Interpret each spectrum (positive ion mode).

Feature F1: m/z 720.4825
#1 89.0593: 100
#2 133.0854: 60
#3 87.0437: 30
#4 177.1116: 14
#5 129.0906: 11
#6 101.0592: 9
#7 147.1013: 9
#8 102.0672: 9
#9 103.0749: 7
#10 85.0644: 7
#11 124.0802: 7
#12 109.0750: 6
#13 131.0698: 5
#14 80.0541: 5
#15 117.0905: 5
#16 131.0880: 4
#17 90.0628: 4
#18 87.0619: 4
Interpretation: Fragments with one fitting formula: 147.1013 C7H15O3+, 131.0698 C6H11O3+, 129.0906 C7H13O2+, 103.0749 C5H11O2+, 101.0592 C5H9O2+, 89.0593 C4H9O2+, 87.0437 C4H7O2+, 85.0644 C5H9O+. tR 23.0 min.

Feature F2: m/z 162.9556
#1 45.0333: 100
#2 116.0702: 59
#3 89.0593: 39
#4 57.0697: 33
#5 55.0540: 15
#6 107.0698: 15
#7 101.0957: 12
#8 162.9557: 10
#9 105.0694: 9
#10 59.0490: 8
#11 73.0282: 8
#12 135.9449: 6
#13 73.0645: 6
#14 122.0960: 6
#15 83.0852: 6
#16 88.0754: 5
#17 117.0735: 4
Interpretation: No annotation. tR 23.0 min.

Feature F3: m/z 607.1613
#1 89.0594: 100 [C4H9O2+]
#2 133.0855: 57
#3 87.0437: 29 [C4H7O2+]
#4 73.0282: 22 [C3H5O2+]
#5 177.1116: 17 [C8H17O4+]
#6 102.0671: 10
#7 80.0541: 10
#8 103.0750: 10 [C5H11O2+]
#9 124.0803: 9
#10 129.0907: 9 [C7H13O2+]
#11 101.0594: 8 [C5H9O2+]
#12 147.1011: 8 [C7H15O3+]
#13 87.0619: 8
#14 109.0751: 6
#15 85.0645: 6 [C5H9O+]
#16 73.0645: 5 [C4H9O+]
#17 146.0932: 5
#18 131.0878: 5
Interpretation: Best ion formula, uncertain: C26H32NaO15+. Confidence 0.56. tR 23.0 min.

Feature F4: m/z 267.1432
#1 73.0282: 100 [C3H5O2+ loss of C8H18O5]
#2 89.0594: 39 [C4H9O2+ loss of C7H14O5]
#3 195.1222: 22 [C8H19O5+ loss of C3H4O2]
#4 133.0855: 18
#5 98.9838: 18
#6 59.0490: 8 [C3H7O+]
#7 233.1529: 7
#8 191.1426: 7
#9 245.0460: 6
#10 109.1009: 6 [C8H13+ loss of C3H10O7]
#11 127.0748: 6 [C7H11O2+ loss of C4H12O5]
#12 95.0853: 6 [C7H11+ loss of C4H12O7]
#13 71.0489: 6 [C4H7O+ loss of C7H16O6]
#14 251.1633: 6
#15 125.0956: 6 [C8H13O+ loss of C3H10O6]
#16 57.0697: 5 [C4H9+]
#17 249.1475: 5
#18 81.0696: 5 [C6H9+ loss of C5H14O7]
Interpretation: Likely formula C11H22O7 ([M+H]+, ion C11H23O7+). Confidence 0.81. tR 23.1 min.

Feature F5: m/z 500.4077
#1 89.0594: 100
#2 59.0490: 51 [C3H7O+]
#3 133.0855: 38
#4 73.0281: 29 [C3H5O2+]
#5 109.1007: 27 [C8H13+]
#6 87.0438: 25 [C4H7O2+]
#7 119.0853: 22 [C9H11+]
#8 123.1166: 20 [C9H15+]
#9 69.0697: 20 [C5H9+]
#10 102.0672: 20
#11 107.0853: 18 [C8H11+]
#12 99.0801: 17 [C6H11O+]
#13 299.0607: 17
#14 80.0542: 15
#15 81.0696: 15 [C6H9+]
#16 147.1163: 14 [C11H15+]
#17 95.0853: 13 [C7H11+]
#18 93.0694: 12 [C7H9+]
Interpretation: Likely formula C32H50O3 ([M+NH4]+, ion C32H54NO3+). Confidence 0.86. tR 23.2 min.

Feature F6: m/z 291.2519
#1 89.0594: 100
#2 57.0697: 41 [C4H9+]
#3 71.0853: 36 [C5H11+]
#4 107.0699: 34 [C4H11O3+ loss of C12H24O]
#5 85.1009: 32 [C6H13+]
#6 151.0961: 14 [C6H15O4+ loss of C10H20]
#7 133.0855: 13
#8 59.0489: 11 [C3H7O+]
#9 101.0593: 6 [C5H9O2+ loss of C11H26O2]
#10 263.1160: 5
#11 73.0282: 5 [C3H5O2+]
Interpretation: Tentatively 2-[2-(2-decoxyethoxy)ethoxy]ethanol, CCCCCCCCCCOCCOCCOCCO or a related isomer (C16H34O4, [M+H]+). Likely class: Organooxygen compounds. Confidence 0.55. tR 23.1 min.
Candidates for C16H34O4 [M+H]+, with the chance of each: 2-[2-(2-decoxyethoxy)ethoxy]ethanol, CCCCCCCCCCOCCOCCOCCO: 0.55; 2-[2-(2-decan-2-yloxyethoxy)ethoxy]ethanol, CCCCCCCCC(C)OCCOCCOCCO: 0.04; other: 0.41

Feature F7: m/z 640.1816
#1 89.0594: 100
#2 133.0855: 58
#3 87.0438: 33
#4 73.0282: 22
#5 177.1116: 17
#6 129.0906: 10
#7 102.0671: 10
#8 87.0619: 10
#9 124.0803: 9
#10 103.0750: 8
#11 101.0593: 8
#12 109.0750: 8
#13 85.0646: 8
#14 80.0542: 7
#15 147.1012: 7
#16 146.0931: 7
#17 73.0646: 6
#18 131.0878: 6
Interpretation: Fragments with one fitting formula: 147.1012 C7H15O3+, 129.0906 C7H13O2+, 103.0750 C5H11O2+, 101.0593 C5H9O2+, 89.0594 C4H9O2+, 87.0438 C4H7O2+, 85.0646 C5H9O+, 73.0646 C4H9O+, 73.0282 C3H5O2+. tR 23.0 min.

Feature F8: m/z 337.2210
#1 87.0438: 100 [C4H7O2+]
#2 89.0594: 83 [C4H9O2+]
#3 151.0961: 46 [C6H15O4+ loss of C10H18O3]
#4 59.0490: 38 [C3H7O+]
#5 57.0697: 27 [C4H9+]
#6 133.0855: 24
#7 71.0853: 18 [C5H11+]
#8 85.1009: 16 [C6H13+]
#9 101.0593: 15 [C5H9O2+]
#10 117.0904: 6 [C6H13O2+]
#11 171.1375: 5 [C10H19O2+ loss of C6H14O5]
#12 90.0629: 5
#13 107.0697: 5 [C4H11O3+]
#14 152.0996: 4
Interpretation: Likely formula C16H32O7 ([M+H]+, ion C16H33O7+). Confidence 0.88. tR 23.1 min.

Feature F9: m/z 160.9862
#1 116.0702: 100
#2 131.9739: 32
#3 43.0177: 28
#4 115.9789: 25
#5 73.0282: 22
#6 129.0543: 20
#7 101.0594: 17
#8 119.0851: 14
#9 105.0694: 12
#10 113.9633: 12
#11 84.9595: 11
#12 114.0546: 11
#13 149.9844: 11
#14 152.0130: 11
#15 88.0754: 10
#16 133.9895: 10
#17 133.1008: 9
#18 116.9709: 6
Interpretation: Not annotated. tR 23.0 min.

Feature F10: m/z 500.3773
#1 59.0490: 100 [C3H7O+]
#2 99.0801: 61 [C6H11O+]
#3 157.1217: 38 [C9H17O2+]
#4 89.0594: 38 [C4H9O2+]
#5 117.0906: 37 [C6H13O2+]
#6 133.0855: 26
#7 81.0697: 19 [C6H9+]
#8 87.0438: 18 [C4H7O2+]
#9 85.0645: 18 [C5H9O+]
#10 143.1061: 17 [C8H15O2+]
#11 69.0697: 16 [C5H9+]
#12 73.0281: 15 [C3H5O2+]
#13 155.1064: 14 [C9H15O2+]
#14 115.0747: 12 [C6H11O2+]
#15 83.0853: 12 [C6H11+]
#16 57.0333: 11 [C3H5O+]
#17 215.1636: 11 [C12H23O3+]
#18 175.1324: 10 [C9H19O3+]
Interpretation: Tentatively PPG (8), CC(O)COC(C)COC(C)COC(C)COC(C)COC(C)COC(C)COC(C)CO or a related isomer (C24H50O9, [M+NH4]+). Likely class: Organooxygen compounds. Confidence 0.55. tR 23.2 min.

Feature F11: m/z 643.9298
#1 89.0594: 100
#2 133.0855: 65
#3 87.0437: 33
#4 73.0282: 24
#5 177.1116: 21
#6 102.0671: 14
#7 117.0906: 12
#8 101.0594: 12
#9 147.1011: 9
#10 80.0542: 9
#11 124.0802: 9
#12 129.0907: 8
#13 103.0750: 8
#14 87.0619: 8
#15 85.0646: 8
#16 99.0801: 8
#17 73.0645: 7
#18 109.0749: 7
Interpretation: Fragments with one fitting formula: 147.1011 C7H15O3+, 129.0907 C7H13O2+, 117.0906 C6H13O2+, 103.0750 C5H11O2+, 101.0594 C5H9O2+, 99.0801 C6H11O+, 89.0594 C4H9O2+, 87.0437 C4H7O2+, 85.0646 C5H9O+, 73.0645 C4H9O+, 73.0282 C3H5O2+. tR 23.1 min.

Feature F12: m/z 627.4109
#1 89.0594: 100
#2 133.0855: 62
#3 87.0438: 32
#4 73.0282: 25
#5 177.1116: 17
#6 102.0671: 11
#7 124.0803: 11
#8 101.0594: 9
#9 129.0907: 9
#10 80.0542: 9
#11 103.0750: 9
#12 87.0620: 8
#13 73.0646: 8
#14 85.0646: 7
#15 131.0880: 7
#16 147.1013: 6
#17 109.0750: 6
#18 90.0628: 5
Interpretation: Fragments with one fitting formula: 147.1013 C7H15O3+, 129.0907 C7H13O2+, 103.0750 C5H11O2+, 101.0594 C5H9O2+, 89.0594 C4H9O2+, 87.0438 C4H7O2+, 85.0646 C5H9O+, 73.0646 C4H9O+, 73.0282 C3H5O2+. tR 23.2 min.

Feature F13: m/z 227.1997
#1 227.2000: 100 [C14H27O2+ precursor]
#2 100.1118: 69
#3 109.1008: 28 [C8H13+ loss of C6H14O2]
#4 209.1644: 25
#5 57.0697: 24 [C4H9+ loss of C10H18O2]
#6 95.0852: 22 [C7H11+ loss of C7H16O2]
#7 83.0853: 18 [C6H11+ loss of C8H16O2]
#8 97.1008: 17 [C7H13+ loss of C7H14O2]
#9 141.0907: 16 [C8H13O2+ loss of C6H14]
#10 55.0541: 15 [C4H7+ loss of C10H20O2]
#11 69.0697: 14 [C5H9+ loss of C9H18O2]
#12 121.1009: 14 [C9H13+ loss of C5H14O2]
#13 81.0696: 13 [C6H9+ loss of C8H18O2]
#14 191.1061: 13
#15 71.0490: 11 [C4H7O+ loss of C10H20O]
#16 71.0853: 10 [C5H11+ loss of C9H16O2]
#17 175.1476: 10 [C13H19+ loss of CH8O2]
#18 123.0802: 9 [C8H11O+ loss of C6H16O]
Interpretation: Likely formula C14H26O2 ([M+H]+, ion C14H27O2+). Confidence 0.96. tR 22.9 min.

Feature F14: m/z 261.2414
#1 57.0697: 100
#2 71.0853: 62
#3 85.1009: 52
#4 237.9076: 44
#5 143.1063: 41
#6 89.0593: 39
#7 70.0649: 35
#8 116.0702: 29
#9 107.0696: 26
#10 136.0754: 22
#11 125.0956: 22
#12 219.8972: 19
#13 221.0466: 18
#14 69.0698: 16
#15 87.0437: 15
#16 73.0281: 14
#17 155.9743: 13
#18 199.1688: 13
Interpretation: Fragments with one fitting formula: 107.0696 C4H11O3+, 89.0593 C4H9O2+, 85.1009 C6H13+, 71.0853 C5H11+, 57.0697 C4H9+. tR 23.0 min.

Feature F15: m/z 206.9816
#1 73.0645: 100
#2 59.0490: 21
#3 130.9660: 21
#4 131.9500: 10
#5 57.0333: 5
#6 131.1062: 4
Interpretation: Neutral losses: C2H5NO2 to 131.9500. tR 23.0 min.

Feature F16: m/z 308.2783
#1 59.0490: 100 [C3H7O+]
#2 89.0594: 84
#3 151.0961: 48 [C6H15O4+ loss of C10H23N]
#4 71.0853: 27 [C5H11+]
#5 133.0855: 22
#6 57.0697: 20 [C4H9+]
#7 85.1009: 20 [C6H13+]
#8 101.0593: 18 [C5H9O2+]
#9 73.0282: 18 [C3H5O2+]
#10 117.0905: 16 [C6H13O2+ loss of C10H25NO2]
#11 201.8641: 12
#12 87.0438: 11 [C4H7O2+]
#13 219.8745: 11
#14 57.0333: 9 [C3H5O+]
#15 291.2524: 6 [C16H35O4+ loss of NH3]
#16 286.1094: 5
#17 115.0750: 4 [C6H11O2+ loss of C10H27NO2]
Interpretation: Tentatively 2-[2-(2-decoxyethoxy)ethoxy]ethanol, CCCCCCCCCCOCCOCCOCCO or a related isomer (C16H34O4, [M+NH4]+). Likely class: Organooxygen compounds. Confidence 0.51. tR 23.0 min.
Candidates for C16H34O4 [M+NH4]+, with the chance of each: 2-[2-(2-decoxyethoxy)ethoxy]ethanol, CCCCCCCCCCOCCOCCOCCO: 0.14; other: 0.86

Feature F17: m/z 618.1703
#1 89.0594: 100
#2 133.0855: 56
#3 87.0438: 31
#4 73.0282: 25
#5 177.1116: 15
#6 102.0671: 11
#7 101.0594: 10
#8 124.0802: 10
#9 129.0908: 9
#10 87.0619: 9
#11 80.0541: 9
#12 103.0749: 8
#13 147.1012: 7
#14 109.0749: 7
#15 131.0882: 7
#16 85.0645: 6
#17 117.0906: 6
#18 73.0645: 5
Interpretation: Formula candidates: C18H36NO22+ (80% of fragment height). Top candidate: [M+NH4]+ of C18H32O22. Under C18H36NO22+: fragment formulas: 177.1116 C8H17O4+, 147.1012 C7H15O3+, 129.0908 C7H13O2+, 117.0906 C6H13O2+, 103.0749 C5H11O2+, 101.0594 C5H9O2+, 89.0594 C4H9O2+, 87.0438 C4H7O2+, 85.0645 C5H9O+, 73.0645 C4H9O+, 73.0282 C3H5O2+. tR 23.1 min.

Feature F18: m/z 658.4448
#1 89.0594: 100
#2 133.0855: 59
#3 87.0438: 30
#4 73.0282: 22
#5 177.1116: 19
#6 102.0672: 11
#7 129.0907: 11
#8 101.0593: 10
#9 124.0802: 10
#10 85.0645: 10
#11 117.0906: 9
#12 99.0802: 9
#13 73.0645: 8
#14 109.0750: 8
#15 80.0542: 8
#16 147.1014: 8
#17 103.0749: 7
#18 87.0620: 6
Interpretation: Fragments with one fitting formula: 147.1014 C7H15O3+, 129.0907 C7H13O2+, 117.0906 C6H13O2+, 103.0749 C5H11O2+, 101.0593 C5H9O2+, 99.0802 C6H11O+, 89.0594 C4H9O2+, 87.0438 C4H7O2+, 85.0645 C5H9O+, 73.0645 C4H9O+, 73.0282 C3H5O2+. tR 23.1 min.

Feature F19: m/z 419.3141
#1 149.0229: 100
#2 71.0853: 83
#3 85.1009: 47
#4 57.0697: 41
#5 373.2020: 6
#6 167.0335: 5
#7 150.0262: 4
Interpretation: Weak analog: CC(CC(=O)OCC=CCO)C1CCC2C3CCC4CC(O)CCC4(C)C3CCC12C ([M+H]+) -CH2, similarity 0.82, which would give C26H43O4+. Formula candidates: C26H43O4+ (77% of fragment height). Under C26H43O4+: assigned ions: 167.0335 C8H7O4+, 149.0229 C8H5O3+, 85.1009 C6H13+, 71.0853 C5H11+, 57.0697 C4H9+. tR 23.1 min.

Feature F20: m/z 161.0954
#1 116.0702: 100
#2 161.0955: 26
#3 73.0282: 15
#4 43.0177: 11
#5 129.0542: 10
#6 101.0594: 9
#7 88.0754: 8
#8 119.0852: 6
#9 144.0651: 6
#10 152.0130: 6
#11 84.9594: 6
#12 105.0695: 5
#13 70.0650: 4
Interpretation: Best ion formula, uncertain: C11H13O+. May be an in-source fragment. Some main peaks are unassigned, so the spectrum may be mixed. tR 23.1 min.

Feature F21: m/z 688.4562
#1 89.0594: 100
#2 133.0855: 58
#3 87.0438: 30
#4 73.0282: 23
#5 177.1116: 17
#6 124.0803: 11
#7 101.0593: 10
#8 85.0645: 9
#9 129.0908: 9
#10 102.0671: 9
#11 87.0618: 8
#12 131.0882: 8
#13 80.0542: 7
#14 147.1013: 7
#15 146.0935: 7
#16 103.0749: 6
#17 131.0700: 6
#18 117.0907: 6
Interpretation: Fragments with one fitting formula: 147.1013 C7H15O3+, 131.0700 C6H11O3+, 129.0908 C7H13O2+, 117.0907 C6H13O2+, 103.0749 C5H11O2+, 101.0593 C5H9O2+, 89.0594 C4H9O2+, 87.0438 C4H7O2+, 85.0645 C5H9O+, 73.0282 C3H5O2+. tR 23.1 min.

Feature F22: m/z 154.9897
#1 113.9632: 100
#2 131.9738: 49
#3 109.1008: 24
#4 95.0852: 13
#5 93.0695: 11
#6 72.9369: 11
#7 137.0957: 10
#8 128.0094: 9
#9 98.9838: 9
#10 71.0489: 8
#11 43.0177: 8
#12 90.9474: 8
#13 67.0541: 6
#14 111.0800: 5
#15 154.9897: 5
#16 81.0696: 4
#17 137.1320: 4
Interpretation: Reads as iron adduct ion (FeC4H7N2O+). Confidence 0.95. tR 23.0 min.

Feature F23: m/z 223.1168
#1 73.0282: 100 [C3H5O2+ loss of C6H14O4]
#2 89.0594: 65 [C4H9O2+ loss of C5H10O4]
#3 73.0645: 43 [C4H9O+ loss of C5H10O5]
#4 59.0490: 20 [C3H7O+ loss of C6H12O5]
#5 133.0855: 20
#6 200.9720: 16
#7 147.9813: 15
#8 156.9820: 9
#9 149.0229: 9
#10 207.0313: 8
#11 131.1063: 8 [C7H15O2+ loss of C2H4O4]
#12 155.9744: 7
#13 177.9557: 7
#14 205.1220: 6
#15 130.9661: 6
#16 87.0438: 5 [C4H7O2+ loss of C5H12O4]
#17 107.0699: 5 [C4H11O3+ loss of C5H8O3]
#18 195.1223: 5 [C8H19O5+ loss of CO]
Interpretation: Tentatively 2-[2-[2-(2-hydroxyethoxy)ethoxy]ethoxy]ethyl formate, O=COCCOCCOCCOCCO (C9H18O6, [M+H]+). Confidence 0.50. tR 23.0 min.
Candidates for C9H18O6 [M+H]+, with the chance of each: 2-[2-[2-(2-hydroxyethoxy)ethoxy]ethoxy]ethyl formate, O=COCCOCCOCCOCCO: 0.50; other: 0.50

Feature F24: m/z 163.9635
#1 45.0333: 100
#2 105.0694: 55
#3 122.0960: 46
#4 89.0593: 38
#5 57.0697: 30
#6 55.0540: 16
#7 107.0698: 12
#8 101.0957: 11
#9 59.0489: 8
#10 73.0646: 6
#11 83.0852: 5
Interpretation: Unassigned. tR 22.9 min.

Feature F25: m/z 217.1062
#1 173.0804: 100 [C8H13O4+ loss of C2H4O]
#2 217.1064: 95 [C10H17O5+ precursor]
#3 155.0699: 85 [C8H11O3+ loss of C2H6O2]
#4 170.1535: 66
#5 111.0436: 52 [C6H7O2+ loss of C4H10O3]
#6 199.1477: 51
#7 89.0594: 24 [C4H9O2+ loss of C6H8O3]
#8 90.0546: 21
#9 57.0697: 19 [C4H9+ loss of C6H8O5]
#10 157.1008: 19
#11 101.0593: 18 [C5H9O2+ loss of C5H8O3]
#12 159.1164: 18
#13 72.0441: 17
#14 129.0542: 16 [C6H9O3+ loss of C4H8O2]
#15 105.0696: 16 [C8H9+ loss of C2H8O5]
#16 143.0852: 15
#17 145.1008: 14
#18 73.0646: 14 [C4H9O+ loss of C6H8O4]
Interpretation: Best ion formula, uncertain: C10H17O5+. Confidence 0.72. tR 23.1 min.

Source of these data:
Organism or sample type: Archangium primigenium
Mass spectrometer: Orbitrap Fusion
Method: Orbitrap Fusion
Study: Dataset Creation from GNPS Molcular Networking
